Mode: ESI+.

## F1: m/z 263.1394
- m/z: 263.139 rel: 24.4 ann: precursor
- m/z: 203.084 rel: 16.6
- m/z: 188.072 rel: 9.6 ann: C11H10NO2+ (loss of C3H9NO)
- m/z: 175.088 rel: 34.1
- m/z: 166.085 rel: 11.8
- m/z: 144.085 rel: 10.3
- m/z: 143.079 rel: 16.2
- m/z: 141.100 rel: 9.2
- m/z: 136.076 rel: 10.7 ann: C8H10NO+
- m/z: 132.102 rel: 9.1 ann: C6H14NO2+
- m/z: 120.081 rel: 100.0 ann: C8H10N+
- m/z: 116.072 rel: 20.9 ann: C5H10NO2+
- m/z: 113.107 rel: 11.8 ann: C6H13N2+
- m/z: 103.056 rel: 10.5
- m/z: 91.054 rel: 22.9 ann: C7H7+
- m/z: 86.097 rel: 35.3 ann: C5H12N+
- m/z: 84.080 rel: 39.8 ann: C5H10N+
- m/z: 84.045 rel: 15.3 ann: C4H6NO+
C14H19N2O3+; most likely C14H18N2O3 as [M+H]+. No structure assigned. Retention time: 139 s.

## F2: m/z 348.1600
- m/z: 299.182 rel: 8.5
- m/z: 285.087 rel: 8.9
- m/z: 240.976 rel: 7.9
- m/z: 205.105 rel: 27.2 ann: C13H17S+
- m/z: 183.116 rel: 10.5
- m/z: 167.079 rel: 8.7
- m/z: 157.097 rel: 100.0 ann: C7H13N2O2+
- m/z: 154.100 rel: 8.2
- m/z: 152.071 rel: 8.7 ann: C8H10NO2+
- m/z: 127.087 rel: 16.4 ann: C6H11N2O+
- m/z: 118.090 rel: 8.7
- m/z: 116.071 rel: 50.0 ann: C5H10NO2+
- m/z: 113.073 rel: 19.7
- m/z: 104.055 rel: 10.0
- m/z: 101.072 rel: 21.3 ann: C4H9N2O+
- m/z: 96.079 rel: 10.9
- m/z: 86.094 rel: 15.2
- m/z: 84.044 rel: 21.3 ann: C4H6NO+
Best ion formula, uncertain: C14H26N3O5S+. Retention time: 132 s.
Structure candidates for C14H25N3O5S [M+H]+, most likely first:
- Thr-Met-Pro, CSCCC(NC(=O)C(N)C(C)O)C(=O)N1CCCC1C(=O)O: 0.19
- Met-Thr-Pro, CSCCC(N)C(=O)NC(C(=O)N1CCCC1C(=O)O)C(C)O: 0.05
- none of these: 0.76

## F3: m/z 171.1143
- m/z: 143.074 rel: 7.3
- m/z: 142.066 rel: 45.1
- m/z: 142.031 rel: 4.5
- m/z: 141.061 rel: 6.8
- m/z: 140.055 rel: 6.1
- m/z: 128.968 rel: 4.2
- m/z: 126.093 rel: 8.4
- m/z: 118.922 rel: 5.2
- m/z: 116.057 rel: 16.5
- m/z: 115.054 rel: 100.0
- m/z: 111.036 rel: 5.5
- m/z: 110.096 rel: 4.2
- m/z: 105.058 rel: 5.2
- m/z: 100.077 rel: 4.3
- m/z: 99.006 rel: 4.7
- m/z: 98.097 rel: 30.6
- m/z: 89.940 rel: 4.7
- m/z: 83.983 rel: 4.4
Ion formula C8H15N2O2+; adduct and structure open. This scan alone may not settle the call. Some main peaks are unassigned, so the spectrum may be mixed. Retention time: 127 s.

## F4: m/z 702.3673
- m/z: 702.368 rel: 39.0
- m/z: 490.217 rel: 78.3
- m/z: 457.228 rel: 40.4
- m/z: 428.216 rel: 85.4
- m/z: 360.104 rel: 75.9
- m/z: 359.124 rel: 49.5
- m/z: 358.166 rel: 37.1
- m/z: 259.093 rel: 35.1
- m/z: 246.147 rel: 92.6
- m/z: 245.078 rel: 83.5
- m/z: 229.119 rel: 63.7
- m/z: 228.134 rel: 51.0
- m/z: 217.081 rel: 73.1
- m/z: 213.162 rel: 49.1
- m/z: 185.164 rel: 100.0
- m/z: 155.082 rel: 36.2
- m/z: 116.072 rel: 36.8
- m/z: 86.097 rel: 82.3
Small ions: 116.072 C5H10NO2+, 86.097 C5H12N+. Retention time: 148 s.

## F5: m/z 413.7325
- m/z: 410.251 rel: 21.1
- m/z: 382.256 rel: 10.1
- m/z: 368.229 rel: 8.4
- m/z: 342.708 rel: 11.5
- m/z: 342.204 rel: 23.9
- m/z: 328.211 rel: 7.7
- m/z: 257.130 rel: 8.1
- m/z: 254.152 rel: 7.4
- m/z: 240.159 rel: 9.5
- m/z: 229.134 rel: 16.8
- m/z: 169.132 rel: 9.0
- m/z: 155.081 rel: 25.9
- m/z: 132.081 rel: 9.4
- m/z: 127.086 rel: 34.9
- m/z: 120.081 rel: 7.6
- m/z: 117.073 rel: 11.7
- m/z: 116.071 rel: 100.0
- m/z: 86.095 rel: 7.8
Small ions: 132.081 C9H10N+, 120.081 C8H10N+, 116.071 C5H10NO2+. Retention time: 148 s.

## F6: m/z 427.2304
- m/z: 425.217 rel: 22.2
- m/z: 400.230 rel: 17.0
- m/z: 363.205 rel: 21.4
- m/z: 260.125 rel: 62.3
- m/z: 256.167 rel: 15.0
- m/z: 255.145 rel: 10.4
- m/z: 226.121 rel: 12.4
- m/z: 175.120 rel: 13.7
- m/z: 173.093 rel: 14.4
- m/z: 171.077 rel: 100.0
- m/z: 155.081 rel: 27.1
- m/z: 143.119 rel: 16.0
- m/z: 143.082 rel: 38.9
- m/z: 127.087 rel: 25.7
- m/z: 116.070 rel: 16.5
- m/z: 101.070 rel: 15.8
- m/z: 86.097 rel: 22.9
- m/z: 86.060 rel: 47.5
Small ions: 143.119 C7H15N2O+, 127.087 C6H11N2O+, 116.070 C5H10NO2+, 101.070 C4H9N2O+, 86.097 C5H12N+, 86.060 C4H8NO+. Retention time: 137 s.

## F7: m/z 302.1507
- m/z: 285.126 rel: 6.3
- m/z: 189.128 rel: 6.3 ann: C13H17O+
- m/z: 170.062 rel: 22.9
- m/z: 160.095 rel: 6.9
- m/z: 159.092 rel: 100.0 ann: C10H11N2+
- m/z: 148.061 rel: 9.3
- m/z: 144.122 rel: 7.3
- m/z: 144.081 rel: 23.3 ann: C10H10N+
- m/z: 143.119 rel: 64.9 ann: C7H15N2O+
- m/z: 142.064 rel: 5.5
- m/z: 132.103 rel: 18.5 ann: C6H14NO2+
- m/z: 132.081 rel: 45.3 ann: C9H10N+
- m/z: 130.065 rel: 14.3 ann: C9H8N+
- m/z: 116.070 rel: 13.9 ann: C5H10NO2+
- m/z: 114.055 rel: 12.1 ann: C5H8NO2+
- m/z: 86.097 rel: 70.5 ann: C5H12N+
- m/z: 84.044 rel: 13.5 ann: C4H6NO+
- m/z: 75.054 rel: 6.0
[M+H]+ of C16H19N3O3; probably trp-pro, NC(Cc1c[nH]c2ccccc12)C(=O)N1CCCC1C(=O)O or a near isomer. Retention time: 151 s.
Structure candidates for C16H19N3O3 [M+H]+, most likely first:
- trp-pro, NC(Cc1c[nH]c2ccccc12)C(=O)N1CCCC1C(=O)O: 0.76
- none of these: 0.24

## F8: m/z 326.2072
- m/z: 324.160 rel: 3.3
- m/z: 275.091 rel: 4.3
- m/z: 263.103 rel: 3.6
- m/z: 256.965 rel: 4.3
- m/z: 214.129 rel: 18.6
- m/z: 213.123 rel: 100.0 ann: C10H17N2O3+
- m/z: 211.139 rel: 5.7
- m/z: 192.076 rel: 3.7
- m/z: 183.151 rel: 9.9
- m/z: 181.101 rel: 4.2 ann: C14H13+
- m/z: 167.062 rel: 4.2
- m/z: 144.069 rel: 4.7
- m/z: 140.020 rel: 4.1
- m/z: 116.071 rel: 45.1 ann: C5H10NO2+
- m/z: 114.055 rel: 3.3
- m/z: 98.062 rel: 4.7
- m/z: 97.992 rel: 3.6
- m/z: 86.098 rel: 5.0
C16H28N3O4+; most likely C16H27N3O4 as [M+H]+. No structure assigned. Retention time: 131 s.
Structure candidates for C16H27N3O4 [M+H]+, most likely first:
- Ile-Pro-Pro, CCC(C)C(N)C(=O)N1CCCC1C(=O)N1CCCC1C(=O)O: 0.39
- Leu-Pro-Pro, CC(C)CC(N)C(=O)N1CCCC1C(=O)N1CCCC1C(=O)O: 0.32
- none of these: 0.29

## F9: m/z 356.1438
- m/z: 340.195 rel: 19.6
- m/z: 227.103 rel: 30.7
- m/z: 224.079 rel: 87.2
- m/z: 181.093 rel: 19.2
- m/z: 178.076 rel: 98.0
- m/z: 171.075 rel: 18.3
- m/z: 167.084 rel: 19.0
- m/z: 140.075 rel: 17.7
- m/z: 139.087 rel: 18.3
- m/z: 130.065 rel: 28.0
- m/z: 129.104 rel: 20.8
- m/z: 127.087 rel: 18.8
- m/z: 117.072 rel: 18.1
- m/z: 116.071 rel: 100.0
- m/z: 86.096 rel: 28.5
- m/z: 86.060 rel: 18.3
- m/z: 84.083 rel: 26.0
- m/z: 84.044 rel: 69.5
Small ions: 139.087 C7H11N2O+, 130.065 C9H8N+, 127.087 C6H11N2O+, 116.071 C5H10NO2+, 86.060 C4H8NO+, 84.044 C4H6NO+. Retention time: 132 s.

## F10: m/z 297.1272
- m/z: 295.146 rel: 15.7
- m/z: 249.126 rel: 16.4
- m/z: 232.096 rel: 24.1 ann: C13H14NO3+ (loss of CH7NS)
- m/z: 229.157 rel: 14.5
- m/z: 223.148 rel: 15.7
- m/z: 186.094 rel: 16.6 ann: C9H16NOS+
- m/z: 175.087 rel: 19.3 ann: C10H11N2O+
- m/z: 166.086 rel: 21.8 ann: C9H12NO2+
- m/z: 136.075 rel: 43.8
- m/z: 135.102 rel: 19.3 ann: C6H15O3+
- m/z: 134.095 rel: 22.6
- m/z: 120.080 rel: 100.0 ann: C8H10N+
- m/z: 119.051 rel: 14.5
- m/z: 116.068 rel: 24.1
- m/z: 110.071 rel: 42.3
- m/z: 104.053 rel: 65.0 ann: C4H10NS+
- m/z: 91.055 rel: 27.7 ann: C7H7+
- m/z: 86.098 rel: 20.7
C14H21N2O3S+; most likely C14H20N2O3S as [M+H]+. No structure assigned. Retention time: 150 s.

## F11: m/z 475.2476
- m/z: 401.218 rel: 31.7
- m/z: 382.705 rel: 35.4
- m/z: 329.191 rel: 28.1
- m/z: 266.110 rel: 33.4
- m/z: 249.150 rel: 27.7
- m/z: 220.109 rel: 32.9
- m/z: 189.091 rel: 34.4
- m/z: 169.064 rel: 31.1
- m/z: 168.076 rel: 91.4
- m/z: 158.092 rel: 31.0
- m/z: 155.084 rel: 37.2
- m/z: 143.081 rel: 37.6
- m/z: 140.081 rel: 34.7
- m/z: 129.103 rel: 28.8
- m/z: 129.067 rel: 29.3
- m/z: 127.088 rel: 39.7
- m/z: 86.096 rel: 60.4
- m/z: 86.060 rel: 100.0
Losses from the precursor: C6H10O4 to 329.191. Small ions: 168.076 C7H10N3O2+, 158.092 C6H12N3O2+, 143.081 C6H11N2O2+, 140.081 C6H10N3O+, 129.103 C6H13N2O+, 86.096 C5H12N+, 86.060 C4H8NO+. Retention time: 133 s.

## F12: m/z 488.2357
- m/z: 319.133 rel: 18.4
- m/z: 318.130 rel: 100.0 ann: C12H20N3O7+
- m/z: 300.119 rel: 5.1 ann: C12H18N3O6+
- m/z: 206.086 rel: 3.7
- m/z: 205.083 rel: 24.2 ann: C7H13N2O5+
- m/z: 189.089 rel: 6.6
- m/z: 187.072 rel: 5.1 ann: C7H11N2O4+
- m/z: 171.077 rel: 58.6 ann: C7H11N2O3+
- m/z: 148.060 rel: 7.2 ann: C5H10NO4+
- m/z: 144.086 rel: 4.3
- m/z: 143.118 rel: 18.5 ann: C7H15N2O+
- m/z: 143.082 rel: 35.8 ann: C6H11N2O2+
- m/z: 130.050 rel: 4.5 ann: C5H8NO3+
- m/z: 129.103 rel: 4.8 ann: C6H13N2O+
- m/z: 116.072 rel: 4.3 ann: C5H10NO2+
- m/z: 87.063 rel: 3.8
- m/z: 86.096 rel: 10.5 ann: C5H12N+
- m/z: 86.060 rel: 66.2 ann: C4H8NO+
[M+H]+ of C20H33N5O9; a weak lead is CC(C)CC(NC(=O)CN)C(=O)N1CC(O)CC1C(=O)NCC(=O)NC(CCC(=O)O)C(=O)O or something close to it. Retention time: 137 s.
Structure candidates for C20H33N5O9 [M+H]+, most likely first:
- CC(C)CC(NC(=O)CN)C(=O)N1CC(O)CC1C(=O)NCC(=O)NC(CCC(=O)O)C(=O)O: 0.41
- CCC(C)C(NC(=O)CN)C(=O)N1CC(O)CC1C(=O)NCC(=O)NC(CCC(=O)O)C(=O)O (in silico): 0.04
- none of these: 0.55

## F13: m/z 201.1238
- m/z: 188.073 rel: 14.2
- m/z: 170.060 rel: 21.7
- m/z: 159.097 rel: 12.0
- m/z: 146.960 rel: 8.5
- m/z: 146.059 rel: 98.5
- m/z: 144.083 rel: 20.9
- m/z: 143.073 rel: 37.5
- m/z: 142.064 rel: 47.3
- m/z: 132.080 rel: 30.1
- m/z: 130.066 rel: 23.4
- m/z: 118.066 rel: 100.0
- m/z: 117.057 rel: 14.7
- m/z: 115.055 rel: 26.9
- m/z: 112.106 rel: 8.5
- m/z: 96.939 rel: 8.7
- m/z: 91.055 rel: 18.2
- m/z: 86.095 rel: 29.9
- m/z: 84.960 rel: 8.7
Best ion formula, uncertain: C9H17N2O3+. This scan alone may not settle the call. Some main peaks are unassigned, so the spectrum may be mixed. Retention time: 128 s.

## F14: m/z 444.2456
- m/z: 373.210 rel: 40.1
- m/z: 327.205 rel: 16.2
- m/z: 284.165 rel: 18.3
- m/z: 255.141 rel: 17.2
- m/z: 242.111 rel: 37.2
- m/z: 185.091 rel: 30.2 ann: C6H11N5O2+•
- m/z: 171.111 rel: 19.5
- m/z: 171.077 rel: 100.0 ann: C7H11N2O3+
- m/z: 158.099 rel: 15.6
- m/z: 157.098 rel: 21.3 ann: C7H13N2O2+
- m/z: 155.081 rel: 27.0 ann: C7H11N2O2+
- m/z: 143.119 rel: 33.6
- m/z: 143.083 rel: 51.1
- m/z: 127.088 rel: 19.2
- m/z: 116.072 rel: 18.8
- m/z: 86.097 rel: 49.5 ann: C5H12N+
- m/z: 86.060 rel: 66.9 ann: C4H8NO+
- m/z: 84.082 rel: 24.8
C19H34N5O7+; most likely C19H33N5O7 as [M+H]+. No structure assigned. This scan alone may not settle the call. Retention time: 134 s.

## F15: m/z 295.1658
- m/z: 183.087 rel: 2.6
- m/z: 182.081 rel: 15.8 ann: C9H12NO3+
- m/z: 172.043 rel: 2.0
- m/z: 166.056 rel: 2.8
- m/z: 165.055 rel: 25.3 ann: C9H9O3+
- m/z: 164.095 rel: 2.1
- m/z: 147.044 rel: 2.9
- m/z: 137.078 rel: 4.3
- m/z: 136.076 rel: 45.6 ann: C8H10NO+
- m/z: 129.103 rel: 4.0
- m/z: 126.038 rel: 2.9
- m/z: 123.044 rel: 10.7 ann: C7H7O2+
- m/z: 120.080 rel: 3.2
- m/z: 119.049 rel: 4.6 ann: C8H7O+
- m/z: 91.053 rel: 2.0
- m/z: 87.099 rel: 4.2
- m/z: 86.096 rel: 100.0 ann: C5H12N+
- m/z: 84.081 rel: 3.9
[M+H]+ of C15H22N2O4; a weak lead is H-Leu-Tyr-OH, CC(C)CC(N)C(=O)NC(Cc1ccc(O)cc1)C(=O)O or something close to it. Likely class: Carboxylic acids and derivatives. Retention time: 139 s.
Structure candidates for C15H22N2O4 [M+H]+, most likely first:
- H-Leu-Tyr-OH, CC(C)CC(N)C(=O)NC(Cc1ccc(O)cc1)C(=O)O: 0.57
- Ile-Tyr, CCC(C)C(N)C(=O)NC(Cc1ccc(O)cc1)C(=O)O: 0.09
- none of these: 0.34

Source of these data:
Source given for the study: multiple bacteria species
Instrument: maXis
Sample metadata: method: polar C18 reverse phase, positive ESI, maXis Q-ToF; strain: Bacteroides sp. 9_1_42FAA; material: bacterial culture; time: 72 h anaerobic incubation; extract: methanol; medium: fecal culture medium with bile salts
Project: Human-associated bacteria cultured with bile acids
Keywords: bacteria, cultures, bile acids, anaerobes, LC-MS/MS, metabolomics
